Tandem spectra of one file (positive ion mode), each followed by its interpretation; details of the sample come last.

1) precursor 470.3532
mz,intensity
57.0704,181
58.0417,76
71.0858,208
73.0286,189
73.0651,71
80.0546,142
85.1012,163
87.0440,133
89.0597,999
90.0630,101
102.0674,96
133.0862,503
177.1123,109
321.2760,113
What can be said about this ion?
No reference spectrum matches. No formula scored well. Fragments with one fitting formula: 133.0862 C6H13O3+, 89.0597 C4H9O2+, 87.0440 C4H7O2+, 85.1012 C6H13+, 73.0651 C4H9O+, 73.0286 C3H5O2+, 71.0858 C5H11+, 57.0704 C4H9+. Often a marker: 133.0862 (polyethylene glycol unit), 89.0597 (polyethylene glycol unit); isomers are possible. Retention time: 6.2 min.

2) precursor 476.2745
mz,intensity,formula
64.9778,83,
81.0701,78,C6H9+
90.9768,209,
91.8882,103,
120.9664,121,
165.0912,86,C10H13O2+
176.9936,77,
313.2740,353,C19H37O3+
314.2775,117,
323.1631,115,C14H28O6P+
415.2217,289,C19H37NaO6P+
433.2323,999,C19H39NaO7P+
434.2367,182,
476.2755,116,C21H44NNaO7P+ precursor
Best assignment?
Tentatively the lipid LPE 16:0 (C21H44NO7P, [M+Na]+). Retention time: 5.3 min.

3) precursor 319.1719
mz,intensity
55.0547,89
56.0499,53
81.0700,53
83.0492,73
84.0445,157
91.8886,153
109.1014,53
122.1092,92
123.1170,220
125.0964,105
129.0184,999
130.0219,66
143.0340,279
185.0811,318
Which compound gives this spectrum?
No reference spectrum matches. No formula scored well. Fragments with one fitting formula: 125.0964 C8H13O+, 123.1170 C9H15+, 109.1014 C8H13+, 84.0445 C4H6NO+, 83.0492 C5H7O+, 81.0700 C6H9+, 56.0499 C3H6N+, 55.0547 C4H7+. Often a marker: 84.0445 (glutamate or glutamine fragment); isomers are possible. Retention time: 5.0 min.

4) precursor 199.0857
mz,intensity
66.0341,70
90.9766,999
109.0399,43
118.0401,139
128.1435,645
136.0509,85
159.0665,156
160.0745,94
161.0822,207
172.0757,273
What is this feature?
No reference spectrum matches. No formula scored well. Neutral losses: HCN to 172.0757. Fragments with one fitting formula: 159.0665 C8H7N4+, 66.0341 C4H4N+. Retention time: 8.3 min.

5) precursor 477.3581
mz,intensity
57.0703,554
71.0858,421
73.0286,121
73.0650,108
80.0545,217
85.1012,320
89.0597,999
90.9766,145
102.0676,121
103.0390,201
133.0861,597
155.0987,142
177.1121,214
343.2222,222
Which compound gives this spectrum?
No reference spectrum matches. No formula scored well. Fragments with one fitting formula: 133.0861 C6H13O3+, 103.0390 C4H7O3+, 89.0597 C4H9O2+, 85.1012 C6H13+, 73.0650 C4H9O+, 73.0286 C3H5O2+, 71.0858 C5H11+, 57.0703 C4H9+. Often a marker: 133.0861 (polyethylene glycol unit), 89.0597 (polyethylene glycol unit); isomers are possible. Retention time: 6.0 min.

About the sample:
Organism or sample type: Homo sapiens
MS platform: Q Exactive
Study design: Stool metabolomics of people with schizophrenia in an aging study, measured by untargeted LC-MS in positive mode across two plates.
Sample: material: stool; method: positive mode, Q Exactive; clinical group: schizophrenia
Data set: Schizophrenia and aging study
Accession: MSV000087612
